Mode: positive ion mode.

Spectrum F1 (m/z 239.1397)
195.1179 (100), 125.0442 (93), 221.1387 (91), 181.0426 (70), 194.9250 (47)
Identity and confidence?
Ion formula C12H19N2O3+; adduct and structure open. A better scan would help confirm this. It comes off at 89 s.

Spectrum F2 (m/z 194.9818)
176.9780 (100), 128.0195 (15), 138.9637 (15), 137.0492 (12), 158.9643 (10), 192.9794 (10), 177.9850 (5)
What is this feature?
Likely inorganic or metal-containing ion. A better scan would help confirm this. (p = 0.67). It comes off at 105 s.

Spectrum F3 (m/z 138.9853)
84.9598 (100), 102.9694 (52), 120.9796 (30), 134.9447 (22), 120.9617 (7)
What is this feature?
Likely inorganic or metal-containing ion. A better scan would help confirm this. (p = 0.76). It comes off at 84 s.

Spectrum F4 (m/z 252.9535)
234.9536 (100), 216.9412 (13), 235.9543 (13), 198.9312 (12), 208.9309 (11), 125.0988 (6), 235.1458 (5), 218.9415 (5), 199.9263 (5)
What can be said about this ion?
Likely inorganic or metal-containing ion. (p = 0.80). It comes off at 81 s.

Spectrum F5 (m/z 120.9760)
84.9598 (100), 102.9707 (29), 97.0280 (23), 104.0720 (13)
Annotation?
Likely inorganic or metal-containing ion. (p = 0.80). It comes off at 78 s.

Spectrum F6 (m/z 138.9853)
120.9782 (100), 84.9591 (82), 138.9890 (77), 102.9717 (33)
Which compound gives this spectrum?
Likely inorganic or metal-containing ion. A better scan would help confirm this. (p = 0.78). It comes off at 92 s.

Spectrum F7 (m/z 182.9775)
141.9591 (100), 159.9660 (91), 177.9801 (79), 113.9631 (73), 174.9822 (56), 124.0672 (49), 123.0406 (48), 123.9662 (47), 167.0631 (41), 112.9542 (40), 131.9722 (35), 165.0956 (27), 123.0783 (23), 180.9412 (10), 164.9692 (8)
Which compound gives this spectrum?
Likely inorganic or metal-containing ion. A better scan would help confirm this. (p = 0.73). It comes off at 76 s.

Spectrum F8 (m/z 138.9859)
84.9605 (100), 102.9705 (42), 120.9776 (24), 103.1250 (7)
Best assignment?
Likely inorganic or metal-containing ion. A better scan would help confirm this. (p = 0.77). It comes off at 90 s.

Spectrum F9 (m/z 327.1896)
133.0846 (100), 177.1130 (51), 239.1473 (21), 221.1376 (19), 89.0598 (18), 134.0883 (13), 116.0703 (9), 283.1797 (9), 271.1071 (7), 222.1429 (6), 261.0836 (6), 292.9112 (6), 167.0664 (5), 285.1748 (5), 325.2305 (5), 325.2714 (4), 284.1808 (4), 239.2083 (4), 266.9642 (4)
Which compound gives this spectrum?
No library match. No formula scored well. Fragments with one fitting formula: 116.0703 C5H10NO2+, 89.0598 C4H9O2+. Possible markers: 89.0598 (polyethylene glycol unit). It comes off at 140 s.

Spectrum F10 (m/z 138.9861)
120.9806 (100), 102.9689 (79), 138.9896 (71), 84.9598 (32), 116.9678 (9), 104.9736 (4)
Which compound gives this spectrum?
Likely inorganic or metal-containing ion. A better scan would help confirm this. (p = 0.77). It comes off at 85 s.

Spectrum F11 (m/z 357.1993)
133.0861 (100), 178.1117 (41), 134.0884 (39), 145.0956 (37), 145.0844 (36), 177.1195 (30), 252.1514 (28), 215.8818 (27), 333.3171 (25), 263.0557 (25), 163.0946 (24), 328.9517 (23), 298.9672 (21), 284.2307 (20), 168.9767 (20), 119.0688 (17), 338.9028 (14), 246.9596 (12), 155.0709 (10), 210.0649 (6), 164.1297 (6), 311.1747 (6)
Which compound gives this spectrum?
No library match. No formula scored well. Fragments with one fitting formula: 145.0956 C6H13N2O2+, 119.0688 C5H11O3+. It comes off at 136 s.

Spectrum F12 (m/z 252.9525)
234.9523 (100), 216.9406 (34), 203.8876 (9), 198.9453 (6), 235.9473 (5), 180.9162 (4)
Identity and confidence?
Likely inorganic or metal-containing ion. (p = 0.80). It comes off at 79 s.

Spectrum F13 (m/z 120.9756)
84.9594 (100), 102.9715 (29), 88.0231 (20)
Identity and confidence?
Likely inorganic or metal-containing ion. A better scan would help confirm this. (p = 0.78). It comes off at 88 s.

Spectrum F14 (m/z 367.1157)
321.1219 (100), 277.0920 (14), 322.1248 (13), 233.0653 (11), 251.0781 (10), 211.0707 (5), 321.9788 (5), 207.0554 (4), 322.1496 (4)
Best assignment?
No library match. Ranked ion formulas (unconfirmed): C14H24O9P+ (score 0.33, explains 71%). It comes off at 126 s.

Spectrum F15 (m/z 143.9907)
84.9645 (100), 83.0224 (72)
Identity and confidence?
Likely inorganic or metal-containing ion. A better scan would help confirm this. (p = 0.63). It comes off at 100 s.

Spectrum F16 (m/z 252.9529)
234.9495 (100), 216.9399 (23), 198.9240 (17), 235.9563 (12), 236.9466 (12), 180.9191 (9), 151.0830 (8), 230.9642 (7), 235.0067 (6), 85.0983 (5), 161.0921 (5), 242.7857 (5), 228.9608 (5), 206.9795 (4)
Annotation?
Likely inorganic or metal-containing ion. (p = 0.80). It comes off at 76 s.

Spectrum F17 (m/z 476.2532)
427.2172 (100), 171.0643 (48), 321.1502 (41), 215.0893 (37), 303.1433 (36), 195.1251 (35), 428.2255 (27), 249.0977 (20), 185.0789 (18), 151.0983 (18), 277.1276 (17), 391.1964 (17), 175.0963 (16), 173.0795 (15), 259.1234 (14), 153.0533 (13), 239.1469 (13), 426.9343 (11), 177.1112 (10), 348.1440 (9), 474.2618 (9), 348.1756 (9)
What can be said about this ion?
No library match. No formula scored well. It comes off at 139 s.

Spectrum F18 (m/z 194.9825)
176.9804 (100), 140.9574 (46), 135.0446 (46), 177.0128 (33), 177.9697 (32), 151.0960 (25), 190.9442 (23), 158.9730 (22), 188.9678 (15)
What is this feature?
Likely inorganic or metal-containing ion. A better scan would help confirm this. (p = 0.76). It comes off at 102 s.

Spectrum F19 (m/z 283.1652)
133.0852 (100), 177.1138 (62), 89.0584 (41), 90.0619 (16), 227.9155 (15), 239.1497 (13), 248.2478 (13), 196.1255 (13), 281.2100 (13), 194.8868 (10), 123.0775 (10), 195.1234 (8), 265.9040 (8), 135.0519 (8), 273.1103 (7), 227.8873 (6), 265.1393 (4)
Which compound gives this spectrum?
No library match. Ranked ion formulas (unconfirmed): C14H23N2O4+ (score 0.17, explains 51%). Fragments with one fitting formula: 89.0584 C4H9O2+. Possible markers: 89.0584 (polyethylene glycol unit). It comes off at 124 s.

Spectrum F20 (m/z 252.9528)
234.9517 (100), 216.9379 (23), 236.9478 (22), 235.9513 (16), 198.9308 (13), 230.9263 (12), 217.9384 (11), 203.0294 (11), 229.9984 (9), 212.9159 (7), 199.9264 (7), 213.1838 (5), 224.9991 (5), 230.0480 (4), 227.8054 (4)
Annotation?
Likely inorganic or metal-containing ion. (p = 0.80). It comes off at 85 s.

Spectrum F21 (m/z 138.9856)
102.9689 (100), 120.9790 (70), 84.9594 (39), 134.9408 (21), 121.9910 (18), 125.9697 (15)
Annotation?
Likely inorganic or metal-containing ion. A better scan would help confirm this. (p = 0.71). It comes off at 82 s.

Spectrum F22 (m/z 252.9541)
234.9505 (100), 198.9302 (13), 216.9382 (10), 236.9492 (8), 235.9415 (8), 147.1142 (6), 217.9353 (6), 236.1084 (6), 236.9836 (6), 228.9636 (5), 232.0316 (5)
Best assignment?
Likely inorganic or metal-containing ion. (p = 0.80). It comes off at 88 s.

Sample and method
Species: Homo sapiens
MS platform: maXis
Preparation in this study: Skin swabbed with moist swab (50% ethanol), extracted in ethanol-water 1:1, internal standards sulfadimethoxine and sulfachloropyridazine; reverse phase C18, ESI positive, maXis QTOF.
Clinical group: healthy
Method: C18 reverse phase, ESI positive, maXis
Extract: ethanol-water 1:1
Material: facial skin swab
Project: Shiseido skin samples
MassIVE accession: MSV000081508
